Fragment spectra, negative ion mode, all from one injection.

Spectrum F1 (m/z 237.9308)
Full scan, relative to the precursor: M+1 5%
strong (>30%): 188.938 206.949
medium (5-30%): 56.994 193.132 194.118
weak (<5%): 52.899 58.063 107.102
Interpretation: Likely inorganic or metal-containing ion. tR 25.4 min. Collision energy 35.

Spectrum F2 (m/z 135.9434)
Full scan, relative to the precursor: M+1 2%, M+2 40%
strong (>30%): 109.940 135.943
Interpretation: Likely inorganic or metal-containing ion. tR 26.4 min. Collision energy 35.

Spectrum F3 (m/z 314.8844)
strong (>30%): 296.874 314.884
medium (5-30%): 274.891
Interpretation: Likely inorganic or metal-containing ion. tR 20.1 min. Collision energy 35.

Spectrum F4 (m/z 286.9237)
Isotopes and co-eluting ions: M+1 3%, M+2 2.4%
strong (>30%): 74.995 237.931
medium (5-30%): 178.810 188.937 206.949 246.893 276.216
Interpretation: Likely inorganic or metal-containing ion. tR 26.3 min. Collision energy 35.

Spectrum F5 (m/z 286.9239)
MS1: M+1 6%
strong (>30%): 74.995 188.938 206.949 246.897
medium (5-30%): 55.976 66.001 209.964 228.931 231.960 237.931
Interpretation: Likely inorganic or metal-containing ion. tR 28.0 min. Collision energy 35.

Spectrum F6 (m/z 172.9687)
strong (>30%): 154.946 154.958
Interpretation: Likely inorganic or metal-containing ion. The spectrum may be mixed. tR 22.5 min. Collision energy 35.

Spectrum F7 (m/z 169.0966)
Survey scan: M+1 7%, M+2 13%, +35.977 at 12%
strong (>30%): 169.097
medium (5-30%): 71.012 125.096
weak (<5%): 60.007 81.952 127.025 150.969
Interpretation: Tentative composition C8H13N2O2-. This spectrum alone may not be enough to confirm it. tR 21.0 min. Collision energy 35.

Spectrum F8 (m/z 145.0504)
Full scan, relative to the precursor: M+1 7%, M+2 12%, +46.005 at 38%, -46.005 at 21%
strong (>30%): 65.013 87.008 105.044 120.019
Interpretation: Tentative composition C6H9O4-. A better scan would help confirm this. Much of the strong signal is not assigned to this ion. tR 21.1 min. Collision energy 40.

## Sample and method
Organism or sample type: Mus musculus
Acquired on: Thermo Q Exactive Orbitrap
Study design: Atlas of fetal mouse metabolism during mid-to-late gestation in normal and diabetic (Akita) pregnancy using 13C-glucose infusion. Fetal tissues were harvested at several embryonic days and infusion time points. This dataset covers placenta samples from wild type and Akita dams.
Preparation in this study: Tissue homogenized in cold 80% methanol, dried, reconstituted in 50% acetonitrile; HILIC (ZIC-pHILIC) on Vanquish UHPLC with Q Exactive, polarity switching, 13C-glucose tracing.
Genotype: wild type
Material: placenta
Method: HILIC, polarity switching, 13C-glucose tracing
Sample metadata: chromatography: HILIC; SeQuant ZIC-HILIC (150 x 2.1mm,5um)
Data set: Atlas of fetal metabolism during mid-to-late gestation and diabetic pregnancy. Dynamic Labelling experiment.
